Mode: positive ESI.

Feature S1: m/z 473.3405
87.045, 48 = C4H7O2+
89.061, 302
133.087, 259
177.113, 213
221.140, 72
311.296, 999 = C20H39O2+
312.298, 227
-> Tentative composition C28H45N2O4+. This scan alone may not settle the call. RT = 7.9 min

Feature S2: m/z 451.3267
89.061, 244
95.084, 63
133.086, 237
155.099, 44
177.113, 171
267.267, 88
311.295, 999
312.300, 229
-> Ranked ion formulas (unconfirmed): C23H47O8+, score 0.59. Top candidate: [M+H]+ of C23H46O8. Under C23H47O8+: fragments: 311.295 C20H39O2+, 177.113 C8H17O4+, 89.061 C4H9O2+. RT = 7.9 min

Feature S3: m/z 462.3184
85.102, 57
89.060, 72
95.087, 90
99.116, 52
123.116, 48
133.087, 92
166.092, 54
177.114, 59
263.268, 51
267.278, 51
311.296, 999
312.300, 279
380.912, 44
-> By mass alone: 89.060 C4H9O2+, 85.102 C6H13+. RT = 7.9 min

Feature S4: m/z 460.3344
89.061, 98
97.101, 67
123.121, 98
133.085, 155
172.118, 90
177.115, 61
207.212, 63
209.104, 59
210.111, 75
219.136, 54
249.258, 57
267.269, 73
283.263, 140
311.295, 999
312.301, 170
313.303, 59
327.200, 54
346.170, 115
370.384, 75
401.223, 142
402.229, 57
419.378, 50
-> By mass alone: 97.101 C7H13+, 89.061 C4H9O2+. RT = 8.0 min

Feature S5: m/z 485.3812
81.071, 52
97.104, 79
133.084, 52
143.108, 94 = C8H15O2+
171.141, 49
175.165, 51
182.906, 47
188.102, 47
194.118, 56
196.130, 49
290.081, 54
309.147, 51
311.214, 47
311.260, 58
311.295, 808 = C20H39O2+
312.302, 146
313.307, 52
314.284, 49
372.232, 47
469.314, 77
483.402, 141
485.382, 999 = precursor
-> Ion C26H54NaO6+, likely [M+Na]+ of C26H54O6; structure open. This ion alone may not settle the call. RT = 8.0 min

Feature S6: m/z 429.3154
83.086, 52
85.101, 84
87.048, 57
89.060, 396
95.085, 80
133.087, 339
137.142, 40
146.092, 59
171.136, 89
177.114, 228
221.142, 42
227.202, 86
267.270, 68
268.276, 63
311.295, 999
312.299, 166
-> By mass alone: 89.060 C4H9O2+, 85.101 C6H13+, 83.086 C6H11+. Often a marker: 89.060 (polyethylene glycol unit); isomers are possible. RT = 8.0 min

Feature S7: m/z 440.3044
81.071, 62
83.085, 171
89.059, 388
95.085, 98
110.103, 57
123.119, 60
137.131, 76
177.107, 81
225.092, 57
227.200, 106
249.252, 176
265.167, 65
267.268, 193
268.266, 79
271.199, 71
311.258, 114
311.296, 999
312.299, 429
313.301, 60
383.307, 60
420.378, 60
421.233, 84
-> By mass alone: 89.059 C4H9O2+, 83.085 C6H11+, 81.071 C6H9+. Often a marker: 89.059 (polyethylene glycol unit); isomers are possible. RT = 8.0 min

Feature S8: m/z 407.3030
85.102, 421 = C6H13+
89.059, 364 = C4H9O2+
95.085, 87
113.133, 71 = C8H17+
118.085, 60
131.071, 90 = C6H11O3+
132.075, 125
133.087, 212
135.121, 92
151.085, 81
166.950, 65
167.142, 60
171.136, 60
177.111, 244
191.930, 92
195.125, 76
233.016, 136
243.179, 98
267.273, 62
309.186, 106
311.296, 999 = C20H39O2+ loss of CH4O5
312.296, 323
-> Tentative composition C21H43O7+. This scan alone may not settle the call. RT = 8.0 min

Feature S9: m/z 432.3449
98.985, 168
120.081, 349 = C8H10N+
121.086, 84
166.086, 710 = C9H12NO2+
167.089, 73
168.098, 40
311.295, 999 = C20H39O2+
312.266, 63 = C20H35NNa+
312.301, 213
432.341, 128
-> Ion C25H47NNaO3+, likely [M+Na]+ of C25H47NO3; structure open. This ion alone may not settle the call. RT = 8.0 min

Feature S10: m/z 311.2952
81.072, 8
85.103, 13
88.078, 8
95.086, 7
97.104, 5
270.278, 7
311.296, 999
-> Composition C20H39O2+; not identified further. This scan alone may not settle the call. RT = 8.0 min

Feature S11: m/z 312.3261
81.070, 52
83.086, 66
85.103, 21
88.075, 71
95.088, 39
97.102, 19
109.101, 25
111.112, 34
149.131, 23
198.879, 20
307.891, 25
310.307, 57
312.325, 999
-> Ion C20H42NO+, likely [M+H]+ of C20H41NO; structure open. RT = 8.1 min

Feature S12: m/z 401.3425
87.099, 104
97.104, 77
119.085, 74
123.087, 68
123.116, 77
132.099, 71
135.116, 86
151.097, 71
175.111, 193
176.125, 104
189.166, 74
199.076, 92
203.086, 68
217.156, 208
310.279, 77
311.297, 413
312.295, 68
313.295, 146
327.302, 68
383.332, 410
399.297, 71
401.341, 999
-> Ion C27H45O2+, likely [M+H]+ of C27H44O2; structure open. RT = 8.1 min

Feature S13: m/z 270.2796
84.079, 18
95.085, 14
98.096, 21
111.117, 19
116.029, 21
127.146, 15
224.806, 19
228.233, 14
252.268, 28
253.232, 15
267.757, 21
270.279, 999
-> Tentative composition C17H36NO+. RT = 8.1 min

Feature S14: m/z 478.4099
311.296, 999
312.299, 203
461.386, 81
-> Composition C26H56NO6+; not identified further. Some main peaks are unassigned, so the spectrum may be mixed. RT = 8.2 min

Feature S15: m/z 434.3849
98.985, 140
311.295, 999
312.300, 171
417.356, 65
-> Composition C24H52NO5+; not identified further. Some main peaks are unassigned, so the spectrum may be mixed. RT = 8.2 min

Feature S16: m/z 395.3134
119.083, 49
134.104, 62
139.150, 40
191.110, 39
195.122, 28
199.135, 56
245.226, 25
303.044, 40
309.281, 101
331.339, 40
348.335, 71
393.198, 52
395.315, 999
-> Composition C22H44NaO4+; not identified further. This ion alone may not settle the call. RT = 8.2 min

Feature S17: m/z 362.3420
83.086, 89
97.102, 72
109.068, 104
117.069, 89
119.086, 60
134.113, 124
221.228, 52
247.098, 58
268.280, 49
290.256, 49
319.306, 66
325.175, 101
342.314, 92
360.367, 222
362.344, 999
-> Composition C24H44NO+; not identified further. This scan alone may not settle the call. RT = 8.2 min

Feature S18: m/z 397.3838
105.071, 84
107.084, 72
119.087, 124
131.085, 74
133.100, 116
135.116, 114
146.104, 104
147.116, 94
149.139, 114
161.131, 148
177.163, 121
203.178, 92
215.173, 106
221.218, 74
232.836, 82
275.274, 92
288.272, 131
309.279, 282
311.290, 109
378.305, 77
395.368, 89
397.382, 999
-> By mass alone: 105.071 C8H9+. RT = 8.3 min

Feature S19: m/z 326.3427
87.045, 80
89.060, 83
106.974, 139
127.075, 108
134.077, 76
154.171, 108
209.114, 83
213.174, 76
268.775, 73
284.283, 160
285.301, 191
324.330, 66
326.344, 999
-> Tentative composition C21H44NO+. This scan alone may not settle the call. RT = 8.3 min

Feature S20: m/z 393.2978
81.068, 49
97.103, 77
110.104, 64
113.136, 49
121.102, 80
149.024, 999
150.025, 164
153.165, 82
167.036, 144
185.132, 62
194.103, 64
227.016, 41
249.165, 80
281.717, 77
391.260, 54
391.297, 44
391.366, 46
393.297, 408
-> Composition C22H42NaO4+; not identified further. This scan alone may not settle the call. RT = 8.3 min

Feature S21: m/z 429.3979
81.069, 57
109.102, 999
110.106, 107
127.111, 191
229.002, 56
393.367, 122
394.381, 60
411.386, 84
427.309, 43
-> By mass alone: 109.102 C8H13+, 81.069 C6H9+. RT = 8.4 min

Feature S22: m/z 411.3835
84.094, 46
109.102, 999 = C8H13+
110.107, 97
123.119, 42
127.112, 184 = C8H15O+
129.073, 44
393.371, 168
-> Composition C26H51O3+; not identified further. This scan alone may not settle the call. RT = 8.4 min.
Chance of each structure for C26H50O3 [M+H]+: 4-(oxolan-2-yl)butan-2-yl octadecanoate, CCCCCCCCCCCCCCCCCC(=O)OC(C)CCC1CCCO1: 0.12; something else: 0.88

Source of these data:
Organism or sample type: Homo sapiens
Mass spectrometer: maXis
Study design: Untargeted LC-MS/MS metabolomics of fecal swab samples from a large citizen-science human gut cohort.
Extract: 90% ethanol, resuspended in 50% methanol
Material: feces
Clinical group: unhealthy (not otherwise specified)
Dataset: AmericanGut3K dataset
